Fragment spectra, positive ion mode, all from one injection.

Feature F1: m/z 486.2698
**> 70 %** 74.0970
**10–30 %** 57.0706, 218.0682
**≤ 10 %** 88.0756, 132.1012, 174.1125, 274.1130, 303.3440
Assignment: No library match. No confident formula. By mass alone: 174.1125 C8H16NO3+, 74.0970 C4H12N+. RT 372 s.

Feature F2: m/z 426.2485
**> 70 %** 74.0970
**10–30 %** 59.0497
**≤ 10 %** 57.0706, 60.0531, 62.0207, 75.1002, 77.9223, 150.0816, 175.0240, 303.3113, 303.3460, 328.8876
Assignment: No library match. Ranked ion formulas (unconfirmed): C22H36NO7+ 0.65. Under C22H36NO7+: fragment formulas: 59.0497 C3H7O+, 57.0706 C4H9+. RT 377 s.

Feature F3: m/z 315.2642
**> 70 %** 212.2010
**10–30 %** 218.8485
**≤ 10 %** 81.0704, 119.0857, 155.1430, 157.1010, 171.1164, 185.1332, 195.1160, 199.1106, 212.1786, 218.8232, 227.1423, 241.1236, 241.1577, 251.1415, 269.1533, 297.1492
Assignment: Ion C17H35N2O3+, likely [M+H]+ of C17H34N2O3; structure open. RT 379 s.
Candidates, with the chance of each: 0.35 2-[3-(decanoylamino)propyl-dimethylazaniumyl]acetate, CCCCCCCCCC(=O)NCCC[N+](C)(C)CC(=O)[O-] as [M+H]+ | 0.03 carboxymethyl-[3-(decanoylamino)propyl]-dimethylazanium, CCCCCCCCCC(=O)NCCC[N+](C)(C)CC(=O)O as [M]+ | 0.62 something else
Annotated peaks: 81.0704 = C6H9+ | 119.0857 = C9H11+ | 155.1430 = C10H19O+ | 157.1010 = C12H13+ | 171.1164 = C13H15+ | 212.2010 = C13H26NO+

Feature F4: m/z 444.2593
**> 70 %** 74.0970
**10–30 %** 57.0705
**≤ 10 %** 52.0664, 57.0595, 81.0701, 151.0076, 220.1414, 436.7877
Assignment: Ion formula probably C22H38NO8+. RT 381 s.
Candidates for C22H34O8 [M+NH4]+, with the chance of each: 0.11 Patridoid II, COC1C=C(CO)C2C1=C(COC(=O)CC(C)C)C(OC)OC2OC(=O)CC(C)C | 0.89 something else
Annotated peaks: 57.0705 = C4H9+ | 74.0970 = C4H12N+

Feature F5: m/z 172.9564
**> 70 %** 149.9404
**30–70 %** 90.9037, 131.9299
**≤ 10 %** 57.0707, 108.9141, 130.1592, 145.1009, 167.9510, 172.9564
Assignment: Likely inorganic or metal-containing ion. RT 384 s.

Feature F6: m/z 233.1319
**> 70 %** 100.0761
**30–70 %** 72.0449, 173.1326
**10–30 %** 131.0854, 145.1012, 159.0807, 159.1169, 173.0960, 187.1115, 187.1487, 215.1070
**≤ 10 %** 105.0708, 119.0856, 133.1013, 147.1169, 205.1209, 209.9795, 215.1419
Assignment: Ion formula probably C18H17+. This spectrum alone may not be enough to confirm it. Some main peaks are unassigned, so the spectrum may be mixed. RT 386 s.

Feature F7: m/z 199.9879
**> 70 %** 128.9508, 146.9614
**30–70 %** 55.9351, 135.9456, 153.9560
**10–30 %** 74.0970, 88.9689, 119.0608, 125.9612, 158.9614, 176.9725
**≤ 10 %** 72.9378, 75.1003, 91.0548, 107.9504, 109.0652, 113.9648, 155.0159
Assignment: Likely inorganic or metal-containing ion. RT 387 s.

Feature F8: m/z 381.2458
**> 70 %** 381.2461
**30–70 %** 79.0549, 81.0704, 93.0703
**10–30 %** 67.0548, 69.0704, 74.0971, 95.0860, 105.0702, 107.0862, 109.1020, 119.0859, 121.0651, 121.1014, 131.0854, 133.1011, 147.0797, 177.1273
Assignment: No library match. No confident formula. By mass alone: 133.1011 C10H13+, 131.0854 C10H11+, 121.1014 C9H13+, 121.0651 C8H9O+, 119.0859 C9H11+, 107.0862 C8H11+, 105.0702 C8H9+, 95.0860 C7H11+, 93.0703 C7H9+, 81.0704 C6H9+, 79.0549 C6H7+, 69.0704 C5H9+, 67.0548 C5H7+. RT 387 s.

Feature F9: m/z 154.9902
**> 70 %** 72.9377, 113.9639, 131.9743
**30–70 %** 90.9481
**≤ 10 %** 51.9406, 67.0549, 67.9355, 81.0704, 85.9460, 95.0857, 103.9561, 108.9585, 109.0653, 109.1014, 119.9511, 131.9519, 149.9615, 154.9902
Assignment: Likely inorganic or metal-containing ion. RT 390 s.

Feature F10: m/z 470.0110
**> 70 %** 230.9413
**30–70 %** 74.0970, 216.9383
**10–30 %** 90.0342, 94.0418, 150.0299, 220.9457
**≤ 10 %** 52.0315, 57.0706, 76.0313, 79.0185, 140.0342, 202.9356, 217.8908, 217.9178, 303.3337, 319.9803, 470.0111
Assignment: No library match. No confident formula. By mass alone: 150.0299 C6H4N3O2+, 90.0342 C6H4N+, 74.0970 C4H12N+. RT 391 s.

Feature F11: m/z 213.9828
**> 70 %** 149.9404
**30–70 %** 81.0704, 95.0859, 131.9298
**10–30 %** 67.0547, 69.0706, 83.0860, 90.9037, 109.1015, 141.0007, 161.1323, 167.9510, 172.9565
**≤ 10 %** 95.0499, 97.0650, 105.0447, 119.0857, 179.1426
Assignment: Probably not a sample metabolite as such: iron adduct ion, FeC6H9N3Cl+. RT 394 s.

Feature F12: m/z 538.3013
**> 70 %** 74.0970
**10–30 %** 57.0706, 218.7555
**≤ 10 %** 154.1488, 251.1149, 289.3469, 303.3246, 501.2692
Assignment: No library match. Ranked ion formulas (unconfirmed): C28H44NO9+ 0.23. By mass alone: 74.0970 C4H12N+. RT 396 s.

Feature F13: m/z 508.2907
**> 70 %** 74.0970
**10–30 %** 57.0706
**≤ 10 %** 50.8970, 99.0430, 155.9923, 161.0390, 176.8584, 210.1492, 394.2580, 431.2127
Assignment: Ion C27H42NO8+, likely [M+H]+ of C27H41NO8; structure open. This scan alone may not settle the call. RT 398 s.
Candidates for C27H41NO8 [M+H]+, with the chance of each: 0.08 CCCCCC(=O)OC(Cc1ccc(OC(=O)C(C)C)c(OC(=O)C(C)C)c1)(NC(C)CC)C(=O)O | 0.04 CCCC(=O)OC(Cc1ccc(OC(=O)C(C)CC)c(OC(=O)C(C)CC)c1)(NC(C)CC)C(=O)O | 0.04 CCC(C)NC(Cc1ccc(OC(=O)C(C)C)c(OC(=O)C(C)C)c1)(OC(=O)CC(C)(C)C)C(=O)O | 0.03 CCCC(=O)OC(Cc1ccc(OC(=O)CC(C)C)c(OC(=O)CC(C)C)c1)(NC(C)CC)C(=O)O | 0.81 something else
Annotated peaks: 57.0706 = C4H9+ | 74.0970 = C4H12N+

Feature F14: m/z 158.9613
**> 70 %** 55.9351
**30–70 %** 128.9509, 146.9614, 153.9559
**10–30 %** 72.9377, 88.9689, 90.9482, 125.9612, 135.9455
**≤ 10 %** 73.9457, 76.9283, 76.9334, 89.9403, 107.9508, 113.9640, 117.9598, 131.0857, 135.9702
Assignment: Likely inorganic or metal-containing ion. RT 401 s.

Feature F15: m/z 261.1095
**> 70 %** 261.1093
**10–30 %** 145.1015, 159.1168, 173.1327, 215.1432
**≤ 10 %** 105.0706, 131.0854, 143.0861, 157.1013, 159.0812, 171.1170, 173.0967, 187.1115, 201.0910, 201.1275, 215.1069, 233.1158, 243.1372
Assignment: Ion C13H18NaO4+, likely [M+Na]+ of C13H18O4; structure open. RT 402 s.
Annotated peaks: 105.0706 = C8H9+ | 131.0854 = C10H11+ | 143.0861 = C11H11+ | 145.1015 = C11H13+ | 157.1013 = C12H13+ | 159.0812 = C11H11O+ | 159.1168 = C12H15+ | 173.0967 = C12H13O+ loss of CH5NaO3 | 187.1115 = C13H15O+ loss of H3NaO3 | 201.0910 = C13H13O2+ loss of H5NaO2 | 233.1158 = C12H18NaO3+ loss of CO | 261.1093 = C13H18NaO4+ (precursor)

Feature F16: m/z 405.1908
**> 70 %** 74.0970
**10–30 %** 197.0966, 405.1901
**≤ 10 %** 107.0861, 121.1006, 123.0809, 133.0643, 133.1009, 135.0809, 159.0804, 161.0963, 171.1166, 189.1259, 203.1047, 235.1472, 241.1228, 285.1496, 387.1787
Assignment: Ion formula probably C22H29O7+. Some main peaks are unassigned, so the spectrum may be mixed. RT 403 s.

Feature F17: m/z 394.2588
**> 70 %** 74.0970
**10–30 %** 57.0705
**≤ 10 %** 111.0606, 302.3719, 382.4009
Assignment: Ion C22H36NO5+, likely [M+H]+ of C22H35NO5; structure open. RT 403 s.
Candidates for C22H35NO5 [M+H]+, with the chance of each: 0.10 CCCN(C)C(=O)CCc1cc(OCC(C)C)c(OC=O)c(OCC(C)C)c1 | 0.90 something else
Annotated peaks: 57.0705 = C4H9+ | 74.0970 = C4H12N+

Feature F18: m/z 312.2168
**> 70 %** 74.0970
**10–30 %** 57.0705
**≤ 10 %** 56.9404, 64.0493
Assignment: Ion formula C17H30NO4+; adduct and structure open. RT 405 s.
Candidates for C17H26O4 [M+NH4]+, with the chance of each: 0.30 Embelin, CCCCCCCCCCCC1=C(O)C(=O)C=C(O)C1=O | 0.03 CC(=O)CC1(O)C(=O)C(C(C)(C)C)=CC2(C(C)(C)C)OC12 | 0.67 something else
Annotated peaks: 57.0705 = C4H9+ | 74.0970 = C4H12N+

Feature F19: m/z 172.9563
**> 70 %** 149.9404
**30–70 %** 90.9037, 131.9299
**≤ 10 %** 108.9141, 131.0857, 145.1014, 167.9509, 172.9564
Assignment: Likely inorganic or metal-containing ion. RT 407 s.

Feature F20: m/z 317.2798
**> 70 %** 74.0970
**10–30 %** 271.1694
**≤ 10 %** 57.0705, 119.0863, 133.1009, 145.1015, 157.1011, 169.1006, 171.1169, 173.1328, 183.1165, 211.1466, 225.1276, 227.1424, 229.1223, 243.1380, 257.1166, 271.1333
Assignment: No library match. Ranked ion formulas (unconfirmed): C17H37N2O3+ 0.29. By mass alone: 74.0970 C4H12N+. RT 408 s.

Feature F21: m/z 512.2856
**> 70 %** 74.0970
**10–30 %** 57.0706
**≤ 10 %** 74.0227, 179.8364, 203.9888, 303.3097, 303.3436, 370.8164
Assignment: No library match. Ranked ion formulas (unconfirmed): C26H42NO9+ 0.41. By mass alone: 74.0970 C4H12N+. RT 410 s.

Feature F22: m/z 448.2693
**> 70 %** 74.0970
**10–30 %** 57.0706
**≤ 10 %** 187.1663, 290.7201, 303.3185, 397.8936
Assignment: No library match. Ranked ion formulas (unconfirmed): C25H38NO6+ 0.44. By mass alone: 74.0970 C4H12N+. RT 411 s.

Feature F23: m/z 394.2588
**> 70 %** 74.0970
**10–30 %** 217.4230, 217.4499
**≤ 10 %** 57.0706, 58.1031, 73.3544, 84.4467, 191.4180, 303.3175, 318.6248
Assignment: Ion formula C22H36NO5+; adduct and structure open. RT 412 s.
Annotated peaks: 57.0706 = C4H9+ | 74.0970 = C4H12N+

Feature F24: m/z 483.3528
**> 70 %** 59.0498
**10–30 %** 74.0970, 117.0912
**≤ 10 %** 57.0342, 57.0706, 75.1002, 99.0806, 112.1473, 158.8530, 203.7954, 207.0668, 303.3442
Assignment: Likely PPG (8), CC(O)COC(C)COC(C)COC(C)COC(C)COC(C)COC(C)COC(C)CO or a close isomer (C24H50O9, [M+H]+). Likely class: Organooxygen compounds. RT 415 s.
Candidates for C24H50O9 [M+H]+, with the chance of each: 0.43 PPG (8), CC(O)COC(C)COC(C)COC(C)COC(C)COC(C)COC(C)COC(C)CO | 0.06 CC(O)COC(C)COC(C)COC(C)COCC(C)OCC(C)OCC(C)OCC(C)O | 0.51 something else
Annotated peaks: 57.0342 = C3H5O+ | 59.0498 = C3H7O+ | 117.0912 = C6H13O2+

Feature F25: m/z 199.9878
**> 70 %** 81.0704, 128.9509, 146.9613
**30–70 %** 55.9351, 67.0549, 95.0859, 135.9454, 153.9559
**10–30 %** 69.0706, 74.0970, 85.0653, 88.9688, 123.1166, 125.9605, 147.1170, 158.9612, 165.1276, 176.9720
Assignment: Probably not a sample metabolite as such: iron adduct ion, FeC5H8N2O3+. RT 416 s.

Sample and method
Source given for the study: environmental samples
Instrument: Q Exactive
Run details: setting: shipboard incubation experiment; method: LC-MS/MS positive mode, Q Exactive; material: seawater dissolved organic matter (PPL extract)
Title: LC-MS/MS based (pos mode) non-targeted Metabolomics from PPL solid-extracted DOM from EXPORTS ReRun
Tags: dom, EXPORTS, Marine Metabolomics
MassIVE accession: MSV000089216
